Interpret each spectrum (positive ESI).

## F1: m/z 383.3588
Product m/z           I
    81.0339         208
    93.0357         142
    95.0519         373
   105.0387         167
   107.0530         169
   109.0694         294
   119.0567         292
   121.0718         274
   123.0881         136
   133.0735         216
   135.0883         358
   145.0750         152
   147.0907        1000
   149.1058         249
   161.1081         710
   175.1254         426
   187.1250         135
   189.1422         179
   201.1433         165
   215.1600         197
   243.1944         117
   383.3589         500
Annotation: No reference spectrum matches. No confident formula. Low-mass fragments fit 81.0339 C5H5O+. RT = 627 s

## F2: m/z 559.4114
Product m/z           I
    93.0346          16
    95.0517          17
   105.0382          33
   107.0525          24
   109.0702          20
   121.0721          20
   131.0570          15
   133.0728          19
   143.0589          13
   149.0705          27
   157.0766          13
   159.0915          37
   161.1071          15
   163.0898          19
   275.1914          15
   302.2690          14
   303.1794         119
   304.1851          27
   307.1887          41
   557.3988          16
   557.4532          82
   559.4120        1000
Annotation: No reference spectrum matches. No confident formula. Low-mass fragments fit 161.1071 C10H13N2+. RT = 631 s

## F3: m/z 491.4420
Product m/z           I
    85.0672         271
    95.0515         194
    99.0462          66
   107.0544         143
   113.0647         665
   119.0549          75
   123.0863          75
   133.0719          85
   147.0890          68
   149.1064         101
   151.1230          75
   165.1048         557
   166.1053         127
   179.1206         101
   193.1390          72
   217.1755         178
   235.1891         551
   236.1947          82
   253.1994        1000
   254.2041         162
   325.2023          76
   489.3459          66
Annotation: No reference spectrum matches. No confident formula. Low-mass fragments fit 151.1230 C9H15N2+. RT = 645 s

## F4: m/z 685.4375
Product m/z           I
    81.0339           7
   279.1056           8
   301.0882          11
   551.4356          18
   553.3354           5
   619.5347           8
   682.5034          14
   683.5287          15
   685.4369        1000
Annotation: Best ion formula, uncertain: C42H63NaO4P+. Another ion of the same compound would help confirm this. RT = 656 s

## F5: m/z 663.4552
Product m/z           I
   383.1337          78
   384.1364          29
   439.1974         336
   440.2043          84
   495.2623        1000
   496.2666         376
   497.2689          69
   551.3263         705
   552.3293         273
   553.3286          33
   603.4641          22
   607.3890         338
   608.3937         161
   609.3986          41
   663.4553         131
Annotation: The ion is C42H64O4P+. A better scan would help confirm this. RT = 660 s

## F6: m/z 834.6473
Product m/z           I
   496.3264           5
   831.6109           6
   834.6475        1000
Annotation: Best ion formula, uncertain: C47H89NNaO9+. Another ion of the same compound would help confirm this. RT = 669 s

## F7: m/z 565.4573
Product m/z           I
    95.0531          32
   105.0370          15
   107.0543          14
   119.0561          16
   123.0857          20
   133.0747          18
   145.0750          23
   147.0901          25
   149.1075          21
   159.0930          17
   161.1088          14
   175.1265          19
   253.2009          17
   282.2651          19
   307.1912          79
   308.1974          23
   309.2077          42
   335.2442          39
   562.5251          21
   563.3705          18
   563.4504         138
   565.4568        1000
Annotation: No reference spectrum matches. No confident formula. Low-mass fragments fit 149.1075 C9H13N2+. RT = 669 s

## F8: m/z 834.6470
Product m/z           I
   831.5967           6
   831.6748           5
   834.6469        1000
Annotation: Best ion formula, uncertain: C47H89NNaO9+. Another ion of the same compound would help confirm this. RT = 670 s

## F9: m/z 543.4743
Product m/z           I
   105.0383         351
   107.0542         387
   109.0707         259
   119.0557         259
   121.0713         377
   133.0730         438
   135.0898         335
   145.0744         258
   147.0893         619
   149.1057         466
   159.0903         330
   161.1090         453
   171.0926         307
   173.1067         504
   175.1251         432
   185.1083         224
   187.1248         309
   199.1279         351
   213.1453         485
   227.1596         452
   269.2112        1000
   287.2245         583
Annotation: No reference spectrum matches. Tentative formulas, best first: C31H63N2O5+ (score 0.10, explains 30%). RT = 675 s

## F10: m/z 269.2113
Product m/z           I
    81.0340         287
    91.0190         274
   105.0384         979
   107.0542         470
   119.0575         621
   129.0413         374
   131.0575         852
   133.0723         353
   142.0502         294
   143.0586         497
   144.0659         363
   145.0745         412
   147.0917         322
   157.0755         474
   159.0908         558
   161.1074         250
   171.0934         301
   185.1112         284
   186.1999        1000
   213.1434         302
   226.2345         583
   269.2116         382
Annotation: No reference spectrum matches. No confident formula. Low-mass fragments fit 81.0340 C5H5O+. RT = 676 s

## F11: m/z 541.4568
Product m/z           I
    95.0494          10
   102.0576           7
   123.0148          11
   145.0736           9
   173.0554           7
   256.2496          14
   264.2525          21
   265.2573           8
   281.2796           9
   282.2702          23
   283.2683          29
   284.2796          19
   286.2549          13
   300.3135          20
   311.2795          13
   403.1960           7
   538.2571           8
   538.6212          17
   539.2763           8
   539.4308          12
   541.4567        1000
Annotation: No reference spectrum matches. No confident formula. Low-mass fragments fit 173.0554 C6H9N2O4+, 95.0494 C6H7O+. RT = 680 s

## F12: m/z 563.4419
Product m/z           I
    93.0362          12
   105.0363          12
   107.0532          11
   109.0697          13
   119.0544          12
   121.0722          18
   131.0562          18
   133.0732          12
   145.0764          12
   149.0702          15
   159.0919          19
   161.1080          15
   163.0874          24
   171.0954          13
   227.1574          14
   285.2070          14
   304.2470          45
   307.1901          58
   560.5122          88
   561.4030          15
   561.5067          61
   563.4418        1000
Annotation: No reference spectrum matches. No confident formula. RT = 692 s

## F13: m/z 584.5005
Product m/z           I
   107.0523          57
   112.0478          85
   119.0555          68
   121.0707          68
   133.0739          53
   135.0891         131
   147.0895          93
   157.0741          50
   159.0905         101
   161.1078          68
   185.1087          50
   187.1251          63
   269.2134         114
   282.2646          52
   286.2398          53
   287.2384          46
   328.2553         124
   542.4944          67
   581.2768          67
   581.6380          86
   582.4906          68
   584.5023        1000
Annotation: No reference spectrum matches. No confident formula. Low-mass fragments fit 161.1078 C10H13N2+. RT = 710 s

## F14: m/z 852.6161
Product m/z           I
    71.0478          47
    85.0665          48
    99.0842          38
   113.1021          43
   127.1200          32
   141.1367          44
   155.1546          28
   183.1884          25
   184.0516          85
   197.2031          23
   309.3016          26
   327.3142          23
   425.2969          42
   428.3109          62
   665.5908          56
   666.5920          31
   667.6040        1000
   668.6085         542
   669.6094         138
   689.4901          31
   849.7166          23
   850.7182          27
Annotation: Best ion formula, uncertain: C48H87NO9P+. (p = 0.52). RT = 730 s.
Peak assignments: m/z 667.6040 C45H79O3+ (C3H8NO6P lost); m/z 668.6085 C41H83NO3P+ (C7H4O6 lost)

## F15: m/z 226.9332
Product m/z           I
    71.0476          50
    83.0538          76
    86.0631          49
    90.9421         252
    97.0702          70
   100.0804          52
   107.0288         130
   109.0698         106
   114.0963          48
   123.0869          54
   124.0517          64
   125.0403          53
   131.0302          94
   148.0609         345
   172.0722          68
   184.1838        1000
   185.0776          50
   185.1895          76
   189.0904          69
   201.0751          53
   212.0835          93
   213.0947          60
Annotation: Reads as inorganic or metal-containing ion. A better scan would help confirm this. (p = 0.76). RT = 732 s

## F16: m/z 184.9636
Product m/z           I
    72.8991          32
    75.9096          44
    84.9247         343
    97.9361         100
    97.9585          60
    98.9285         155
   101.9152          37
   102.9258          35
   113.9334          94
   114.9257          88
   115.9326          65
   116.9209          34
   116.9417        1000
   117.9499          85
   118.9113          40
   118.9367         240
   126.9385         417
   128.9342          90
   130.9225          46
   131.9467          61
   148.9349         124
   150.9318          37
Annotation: Reads as inorganic or metal-containing ion. (p = 0.80). RT = 738 s

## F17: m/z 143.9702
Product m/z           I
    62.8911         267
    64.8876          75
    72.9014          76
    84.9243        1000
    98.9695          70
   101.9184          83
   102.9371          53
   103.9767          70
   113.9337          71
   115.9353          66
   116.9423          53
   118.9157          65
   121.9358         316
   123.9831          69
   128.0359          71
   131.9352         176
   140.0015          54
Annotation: Reads as inorganic or metal-containing ion. (p = 0.80). RT = 741 s

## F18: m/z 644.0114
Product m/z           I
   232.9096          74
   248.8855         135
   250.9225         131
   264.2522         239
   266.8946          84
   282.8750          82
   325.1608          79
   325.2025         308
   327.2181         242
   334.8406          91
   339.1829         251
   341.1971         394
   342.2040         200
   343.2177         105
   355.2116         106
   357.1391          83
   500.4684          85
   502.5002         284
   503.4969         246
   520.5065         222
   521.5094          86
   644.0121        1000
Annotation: Reads as inorganic or metal-containing ion. A better scan would help confirm this. (p = 0.78). RT = 746 s

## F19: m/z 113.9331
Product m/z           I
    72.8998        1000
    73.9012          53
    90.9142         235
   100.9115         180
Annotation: Reads as inorganic or metal-containing ion. (p = 0.80). RT = 748 s

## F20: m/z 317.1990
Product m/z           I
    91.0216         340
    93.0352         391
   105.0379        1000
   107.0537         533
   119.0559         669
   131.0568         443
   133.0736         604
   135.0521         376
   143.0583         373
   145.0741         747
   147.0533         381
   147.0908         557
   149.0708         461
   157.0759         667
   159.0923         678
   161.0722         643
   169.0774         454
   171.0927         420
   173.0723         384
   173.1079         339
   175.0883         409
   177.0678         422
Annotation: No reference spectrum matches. No confident formula. RT = 750 s

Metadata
Sample origin: Sarcophyton glaucum
MS platform: maXis
Study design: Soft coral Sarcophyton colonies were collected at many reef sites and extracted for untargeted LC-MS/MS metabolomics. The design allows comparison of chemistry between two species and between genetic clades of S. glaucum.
Sample metadata: extract: dichloromethane-methanol (1:1); latitude and longitude as deposited: 7.21 N, 134.38 E; material: soft coral tissue, dried; genotype: clade D; method: C18 reverse phase, ESI positive, maXis
Project: Sarcophyton coral samples from Palau
